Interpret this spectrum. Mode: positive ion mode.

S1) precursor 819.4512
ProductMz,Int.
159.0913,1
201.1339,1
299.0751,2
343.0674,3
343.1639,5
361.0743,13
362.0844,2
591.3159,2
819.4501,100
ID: Likely formula C42H68O14 ([M+Na]+, ion C42H68NaO14+). RT 317 s.
Annotated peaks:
299.0751 C11H16NaO8+
343.0674 C14H15O10+
361.0743 C12H18NaO11+
362.0844 C14H18O11+•
819.4501 C42H68NaO14+ (precursor)
Structure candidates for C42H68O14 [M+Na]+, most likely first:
Soyasaponin III, CC1(C)CC(O)C2(C)CCC3(C)C(=CCC4C5(C)CCC(OC6OC(C(=O)O)C(O)C(O)C6OC6OC(CO)C(O)C(O)C6O)C(C)(CO)C5CCC43C)C2C1: 42%
CC1(C)CC2C3=CCC4C5(C)CCC(OC6OC(C(=O)O)C(O)C(O)C6OC6OC(CO)C(O)C(O)C6O)C(C)(CO)C5CCC4(C)C3(C)CCC2(C)CC1O: 11%
CC1(C)CCC2(CO)C(O)CC3(C)C(=CCC4C5(C)CCC(OC6OC(C(=O)O)C(O)C(O)C6OC6OC(CO)C(O)C(O)C6O)C(C)(C)C5CCC43C)C2C1: 3%
not listed: 44%

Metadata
Source: Homo sapiens
Instrument: maXis
Preparation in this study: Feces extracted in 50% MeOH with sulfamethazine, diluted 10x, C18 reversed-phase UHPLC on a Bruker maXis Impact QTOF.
Extract: 50% methanol
Treatment: no buffer
Material: feces
Clinical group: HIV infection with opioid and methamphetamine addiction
Method: C18 RP-UHPLC, Bruker maXis Impact
Title: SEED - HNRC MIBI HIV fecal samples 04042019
Tags: CMI, SEED, HIV, fecal, Human
